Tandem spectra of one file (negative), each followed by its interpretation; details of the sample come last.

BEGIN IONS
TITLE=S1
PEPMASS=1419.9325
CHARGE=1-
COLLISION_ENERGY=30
63.9179 8
66.9575 8
78.9590 19 O3P-
128.1218 9
152.9960 61 C3H6O5P-
251.1987 13
253.2173 18 C16H29O2-
277.2180 37 C18H29O2-
279.2327 100 C18H31O2-
415.2221 10
500.6530 14
1160.1021 10
END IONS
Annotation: Likely formula C79H138O17P2 ([M-H]-, ion C79H137O17P2-). Elutes at 22.3 min.

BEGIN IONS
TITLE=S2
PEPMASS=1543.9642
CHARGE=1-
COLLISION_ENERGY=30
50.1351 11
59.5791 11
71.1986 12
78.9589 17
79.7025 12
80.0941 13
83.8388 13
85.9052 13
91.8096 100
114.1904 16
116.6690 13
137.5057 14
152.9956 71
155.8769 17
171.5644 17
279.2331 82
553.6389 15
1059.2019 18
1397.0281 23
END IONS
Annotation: Ion formula probably C89H141O17P2-. A better scan would help confirm this. Some main peaks are unassigned, so the spectrum may be mixed. Elutes at 22.4 min.

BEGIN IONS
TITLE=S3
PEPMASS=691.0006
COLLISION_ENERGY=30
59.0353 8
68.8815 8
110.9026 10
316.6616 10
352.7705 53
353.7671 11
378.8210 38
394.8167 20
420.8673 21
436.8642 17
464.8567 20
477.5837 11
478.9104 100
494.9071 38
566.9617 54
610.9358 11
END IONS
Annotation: Reads as inorganic or metal-containing ion. Elutes at 22.5 min.

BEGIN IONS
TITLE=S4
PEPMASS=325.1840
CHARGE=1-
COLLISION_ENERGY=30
86.0476 1
89.0990 1
183.0121 6 C8H7O3S-
236.1716 1
325.1842 100 C18H29O3S- (precursor)
END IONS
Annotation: Likely formula C18H30O3S ([M-H]-, ion C18H29O3S-). Elutes at 22.4 min.
Possible structures for C18H30O3S [M-H]- (probability): 30% Dodecylbenzenesulfonic acid, CCCCCCCCCCCCc1ccc(S(=O)(=O)O)cc1; 8% 4-dodecan-3-ylbenzenesulfonic acid, CCCCCCCCCC(CC)c1ccc(S(=O)(=O)O)cc1; 4% 2-dodecylbenzenesulfonic acid, CCCCCCCCCCCCc1ccccc1S(=O)(=O)O; 58% none of these

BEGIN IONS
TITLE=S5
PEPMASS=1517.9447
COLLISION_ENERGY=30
67.2653 4
73.6902 4
135.5897 5
152.9957 25
162.5651 5
199.6667 5
211.8483 5
279.2325 100 C18H31O2-
279.2605 9
280.2368 6
385.9769 5
557.4842 6
874.8171 6
1111.3369 6
1446.3213 6
END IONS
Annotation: Probably CL 76:12, C85H142O17P2, as [M+Na-2H]-. Another ion of the same compound would help confirm this. Elutes at 22.4 min.

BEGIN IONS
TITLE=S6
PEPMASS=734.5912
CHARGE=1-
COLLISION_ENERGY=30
68.9955 38 CF3-
70.9334 2
87.0084 3
112.9855 100 C2F3O2-
204.0637 2
279.8089 3
END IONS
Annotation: A weak lead: Cer 40:1;O2, C40H79NO3, [M+CF3COO]-. Another ion of the same compound would help confirm this. Elutes at 22.3 min.

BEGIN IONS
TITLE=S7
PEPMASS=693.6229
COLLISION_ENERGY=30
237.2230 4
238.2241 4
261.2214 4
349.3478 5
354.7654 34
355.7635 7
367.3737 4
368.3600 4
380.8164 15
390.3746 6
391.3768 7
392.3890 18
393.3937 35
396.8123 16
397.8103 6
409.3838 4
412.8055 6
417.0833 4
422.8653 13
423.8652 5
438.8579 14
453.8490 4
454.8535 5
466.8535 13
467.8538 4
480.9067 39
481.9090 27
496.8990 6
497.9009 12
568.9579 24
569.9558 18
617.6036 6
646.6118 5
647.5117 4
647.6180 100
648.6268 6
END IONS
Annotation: Composition C43H82NO5-; not identified further. The selected precursor is its M+1 isotope peak. Elutes at 22.5 min.

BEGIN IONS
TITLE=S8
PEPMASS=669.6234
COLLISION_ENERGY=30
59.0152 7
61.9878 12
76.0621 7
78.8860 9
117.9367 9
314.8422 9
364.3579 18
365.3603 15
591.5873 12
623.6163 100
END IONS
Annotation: Reads as inorganic or metal-containing ion. Elutes at 22.5 min.

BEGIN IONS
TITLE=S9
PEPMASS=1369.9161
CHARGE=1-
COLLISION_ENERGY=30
78.9587 23 O3P-
104.0883 25
152.9957 72 C3H6O5P-
199.1694 21 C12H23O2-
227.2009 35 C14H27O2-
253.2175 76 C16H29O2-
279.2323 100 C18H31O2-
299.2575 23
371.7656 19
447.4594 21
1063.5009 22
1327.5699 22
END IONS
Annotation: Ion formula probably C75H135O17P2-. Elutes at 22.5 min.

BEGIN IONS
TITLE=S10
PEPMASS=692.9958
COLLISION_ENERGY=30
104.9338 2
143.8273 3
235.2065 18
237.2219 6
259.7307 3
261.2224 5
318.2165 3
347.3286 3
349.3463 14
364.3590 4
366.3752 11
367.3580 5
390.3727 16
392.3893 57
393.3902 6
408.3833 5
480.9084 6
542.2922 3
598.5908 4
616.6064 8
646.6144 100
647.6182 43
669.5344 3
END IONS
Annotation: Reads as inorganic or metal-containing ion. A better scan would help confirm this. The spectrum may be mixed. Elutes at 22.3 min.

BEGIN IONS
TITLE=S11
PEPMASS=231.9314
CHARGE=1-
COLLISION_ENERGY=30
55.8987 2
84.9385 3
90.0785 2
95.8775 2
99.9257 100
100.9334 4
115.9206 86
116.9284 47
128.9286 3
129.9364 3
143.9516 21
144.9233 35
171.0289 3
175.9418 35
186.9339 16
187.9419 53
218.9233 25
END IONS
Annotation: Reads as inorganic or metal-containing ion. Elutes at 22.4 min.

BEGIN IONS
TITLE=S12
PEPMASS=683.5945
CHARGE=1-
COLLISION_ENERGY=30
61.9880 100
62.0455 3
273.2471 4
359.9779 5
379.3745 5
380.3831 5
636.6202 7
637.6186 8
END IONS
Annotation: Ion formula probably C40H79N2O6-. Another ion of the same compound would help confirm this. Elutes at 22.5 min.

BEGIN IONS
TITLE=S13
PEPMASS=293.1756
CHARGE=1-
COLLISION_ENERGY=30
71.0136 3
192.1156 8
193.1596 21 C13H21O-
196.0999 2
220.1468 45 C14H20O2-•
221.1546 100 C14H21O2- (C3H4O2 lost)
236.1052 96 C13H16O4-•
249.1851 10 C16H25O2- (CO2 lost)
293.1759 17 C17H25O4- (precursor)
END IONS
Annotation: Likely CC(C)(C)C1=CC(O)(CCC(=O)O)C=C(C(C)(C)C)C1=O or a close isomer (C17H26O4, [M-H]-). Elutes at 22.5 min.
Possible structures for C17H26O4 [M-H]- (probability): 46% CC(C)(C)C1=CC(O)(CCC(=O)O)C=C(C(C)(C)C)C1=O; 54% none of these

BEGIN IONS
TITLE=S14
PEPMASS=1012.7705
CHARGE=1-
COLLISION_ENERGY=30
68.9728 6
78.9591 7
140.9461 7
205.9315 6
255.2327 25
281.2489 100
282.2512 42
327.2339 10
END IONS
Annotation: Ion formula probably C58H108O11P-. The selected precursor is its M+1 isotope peak. Elutes at 22.4 min.

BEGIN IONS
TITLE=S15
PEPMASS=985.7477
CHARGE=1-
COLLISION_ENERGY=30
105.0419 9
255.2327 100 C16H31O2-
281.2487 94 C18H33O2-
341.7288 13
358.1452 12
559.4999 13
561.2390 14
642.5012 12
828.7433 13
END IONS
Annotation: Ion formula probably C56H106O11P-. Elutes at 22.4 min.
Possible structures for C56H107O11P [M-H]- (probability): 12% CCCCCCCCC=CCCCCCCCC(=O)OCC(COP(=O)(O)OCC(CO)OC(=O)CCCCCCCCCCC)OC(=O)CCCCCCCCCCCCCCCCCCC; 6% CCCCCCCCC=CCCCCCCCC(=O)OCC(COP(=O)(O)OCC(CO)OC(=O)CCCCCCCCCCCCCCC)OC(=O)CCCCCCCCCCCCCCC; 5% CCCCCCCCC=CCCCCCCCC(=O)OC(CO)COP(=O)(O)OCC(COC(=O)CCCCCCCCCCC)OC(=O)CCCCCCCCCCCCCCCCCCC; 3% CCCCCCCCC=CCCCCCCCC(=O)OC(COC(=O)CCCCCCCCCCCCCCCCCCC)COP(=O)(O)OCC(CO)OC(=O)CCCCCCCCCCC; 3% CCCCCCCCC=CCCCCCCCC(=O)OC(COC(=O)CCCCCCCCCCCCC)COP(=O)(O)OCC(CO)OC(=O)CCCCCCCCCCCCCCCCC; 71% none of these

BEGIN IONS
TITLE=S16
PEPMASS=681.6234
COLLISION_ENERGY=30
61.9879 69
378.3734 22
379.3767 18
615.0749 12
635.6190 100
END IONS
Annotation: Composition C42H82NO5-; not identified further. The selected precursor is its M+1 isotope peak. Elutes at 22.4 min.

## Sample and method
Acquired on: Thermo Q Exactive Orbitrap
Method: negative mode
Run type: pooled QC
Sample: treatment: Control Diet; chromatography: Reversed phase; Imtakt Cadenza CD-C18 (150 x 2.1mm, 3um); genotype: CHCHD10 S55L Het; sample source: Heart
Project: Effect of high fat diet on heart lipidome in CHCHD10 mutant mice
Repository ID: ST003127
